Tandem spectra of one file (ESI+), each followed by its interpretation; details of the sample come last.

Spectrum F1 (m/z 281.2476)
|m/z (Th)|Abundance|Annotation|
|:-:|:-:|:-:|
|57.0703|284|C4H9+|
|67.0544|233|C5H7+|
|69.0703|556|C5H9+|
|81.0700|320|C6H9+|
|82.9451|425||
|83.0855|458|C6H11+|
|93.0699|239|C7H9+|
|95.0856|295|C7H11+|
|97.1013|472|C7H13+|
|107.0857|236|C8H11+|
|109.1013|518|C8H13+|
|135.1173|250|C10H15+|
|146.0603|256||
|147.0682|231||
|188.1073|231||
|225.1027|999||
|238.1100|399||
|239.1182|579||
Result: Ion formula C18H33O2+; adduct and structure open. tR 268 s.

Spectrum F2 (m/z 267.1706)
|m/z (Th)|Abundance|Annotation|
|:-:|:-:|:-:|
|70.0654|63|C4H8N+|
|72.0811|866|C4H10N+ from *CCCCN|
|73.0286|60|C3H5O2+|
|80.9481|68||
|81.0931|47||
|87.9667|57||
|88.9034|44||
|95.9878|46||
|123.8969|48||
|137.0601|611|C8H9O2+ from *Cc1ccc(O)c(OC)c1|
|179.0707|171|C10H11O3+ from *C(=O)CCc1ccc(O)c(OC)c1|
|250.1439|999|C14H20NO3+ (loss of NH3)|
|251.1472|175||
|267.1703|821|C14H23N2O3+ (precursor)|
Result: [M+H]+ of C14H22N2O3, probably COc1cc(CCC(=O)NCCCCN)ccc1O. Class: Phenols. tR 55 s.
Candidates for C14H22N2O3 [M+H]+, with the chance of each: 0.75 COc1cc(CCC(=O)NCCCCN)ccc1O; 0.25 something else

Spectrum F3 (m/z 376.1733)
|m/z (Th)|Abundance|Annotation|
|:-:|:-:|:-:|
|70.0655|164|C4H8N+|
|72.0811|111|C4H10N+|
|84.0810|195|C5H10N+|
|86.0966|104|C5H12N+|
|99.9089|45||
|111.0460|46||
|111.0808|45|C7H11O+|
|112.8721|45||
|116.0707|60|C5H10NO2+|
|120.0813|58|C8H10N+|
|121.0505|46|C4H9O4+|
|130.0866|53|C6H12NO2+|
|158.1199|46||
|182.8745|43||
|206.8705|45||
|244.1913|54||
|323.1960|59||
|376.1731|999|C18H27NNaO6+ (precursor)|
Result: Likely formula C18H27NO6 ([M+Na]+, ion C18H27NNaO6+). Class: Phenols. This ion alone may not settle the call. tR 138 s.

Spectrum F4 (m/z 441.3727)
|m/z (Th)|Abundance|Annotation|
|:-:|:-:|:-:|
|81.0701|256|C6H9+|
|90.9767|999||
|95.0856|625|C7H11+|
|107.0857|347|C8H11+|
|109.1013|386|C8H13+|
|111.0807|230|C7H11O+|
|121.1016|289|C9H13+|
|133.1015|302|C10H13+|
|135.1172|261|C10H15+|
|147.1171|231|C11H15+|
|158.9640|294||
|161.1328|259|C12H17+|
|163.1480|338|C12H19+|
|175.1485|276|C13H19+|
|177.1641|277|C13H21+|
|203.1800|216|C15H23+|
|215.1795|205|C16H23+|
|217.0814|303||
Result: Likely formula C30H48O2 ([M+H]+, ion C30H49O2+). Class: Prenol lipids. tR 364 s.
Candidates, with the chance of each: 0.14 Soyaspongenol C, CC1(C)C=CC2(C)CCC3(C)C(=CCC4C5(C)CCC(O)C(C)(CO)C5CCC43C)C2C1 as [M+H]+; 0.08 soyasapogenol B, CC1(C)CC(O)C2(C)CCC3(C)C(=CCC4C5(C)CCC(O)C(C)(CO)C5CCC43C)C2C1 as [M+H-H2O]+; 0.03 CC1C(=O)CCC2C1(C)CCC1C2(C)CCC2(C)C3CC(C)(CO)CCC3(CO)CCC12C as [M+H-H2O]+; 0.75 something else

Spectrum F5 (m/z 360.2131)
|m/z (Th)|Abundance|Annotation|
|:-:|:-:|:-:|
|50.9368|31||
|51.0059|36||
|67.0451|45||
|69.0999|44||
|86.0965|999|C5H12N+|
|91.8897|45||
|91.9457|40||
|101.0796|47||
|175.8035|40||
|199.1810|452|C11H23N2O+|
|200.1289|104|C10H18NO3+|
|227.1760|103|C12H23N2O2+|
|294.3550|53||
|307.1652|86|C16H23N2O4+ (loss of 2 H2O + NH3)|
|314.8252|51||
|325.1757|47|C16H25N2O5+ (loss of H2O + NH3)|
|342.2366|45||
Result: Likely formula C16H29N3O6 ([M+H]+, ion C16H30N3O6+). tR 81 s.
Candidates for C16H29N3O6 [M+H]+, with the chance of each: 0.16 Leu-Leu-Asp, CC(C)CC(N)C(=O)NC(CC(C)C)C(=O)NC(CC(=O)O)C(=O)O; 0.84 something else

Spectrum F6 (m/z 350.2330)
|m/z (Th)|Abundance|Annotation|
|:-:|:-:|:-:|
|80.0949|62||
|81.0703|59|C6H9+|
|90.9766|110||
|123.0809|103|C8H11O+|
|125.9524|72||
|140.0205|74||
|170.1139|65||
|175.1118|89|C12H15O+|
|195.1179|111||
|197.1492|70||
|251.1793|482|C19H23+ (loss of CH9NO4)|
|252.1835|110||
|269.1898|999|C19H25O+ (loss of CH7NO3)|
|270.1934|140||
|297.1855|102|C20H25O2+ (loss of 2 H2O + NH3)|
|315.1957|671|C20H27O3+ (loss of H2O + NH3)|
|316.1992|173||
Result: Tentatively CC(C)(O)c1ccc2c(c1)C(O)CC1C(C)(C(=O)O)CCCC21C or a related isomer (C20H28O4, [M+NH4]+). tR 242 s.
Candidates for C20H28O4 [M+NH4]+, with the chance of each: 0.27 CC(C)(O)c1ccc2c(c1)C(O)CC1C(C)(C(=O)O)CCCC21C; 0.12 CC(CO)c1ccc2c(c1)C(O)CC1C(C)(C(=O)O)CCCC21C; 0.05 1beta,7beta-Dihydroxydehydroabietic acid, CC(C)c1ccc2c(c1)C(O)CC1C(C)(C(=O)O)CCC(O)C21C; 0.03 CC(C)(O)c1ccc2c(c1)CCC1C(C)(C(=O)O)CCC(O)C21C; 0.03 CC(O)(CO)c1ccc2c(c1)CCC1C(C)(C(=O)O)CCCC21C; 0.50 something else

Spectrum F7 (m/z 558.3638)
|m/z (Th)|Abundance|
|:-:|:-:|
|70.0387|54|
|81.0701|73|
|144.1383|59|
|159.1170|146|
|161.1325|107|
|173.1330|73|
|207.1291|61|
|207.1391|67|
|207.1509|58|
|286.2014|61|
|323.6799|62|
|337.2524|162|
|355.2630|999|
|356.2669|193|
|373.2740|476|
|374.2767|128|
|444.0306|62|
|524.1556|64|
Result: Tentative composition C29H52NO9+. Much of the strong signal is not assigned to this ion. tR 225 s.

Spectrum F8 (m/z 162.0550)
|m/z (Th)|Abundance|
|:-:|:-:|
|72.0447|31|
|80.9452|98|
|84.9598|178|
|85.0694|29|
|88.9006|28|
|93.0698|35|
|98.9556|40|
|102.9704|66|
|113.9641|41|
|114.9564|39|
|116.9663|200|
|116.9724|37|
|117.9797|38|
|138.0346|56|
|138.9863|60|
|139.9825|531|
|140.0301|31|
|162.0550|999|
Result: Likely magnesium adduct ion: MgC3H12N3OS+. tR 77 s.

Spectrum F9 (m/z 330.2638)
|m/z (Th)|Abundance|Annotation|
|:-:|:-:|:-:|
|67.0546|514|C5H7+|
|69.0703|194|C5H9+|
|81.0700|907|C6H9+|
|83.0857|229|C6H11+|
|95.0856|999|C7H11+|
|97.1013|162|C7H13+|
|98.9843|383||
|109.1014|808|C8H13+|
|119.0857|167|C9H11+|
|121.1015|271|C9H13+|
|123.1171|428|C9H15+|
|133.1015|178|C10H13+|
|135.1171|256|C10H15+|
|147.1170|182|C11H15+|
|173.1176|239|C9H17O3+|
|243.2111|156||
|261.2216|362||
|279.2321|613||
Result: Likely formula C18H32O4 ([M+NH4]+, ion C18H36NO4+). tR 274 s.

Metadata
Sample origin: Mus musculus
Acquired on: Q Exactive
Sample: material: feces
Title: Mono-Colonized GF Reporter Mice
Accession: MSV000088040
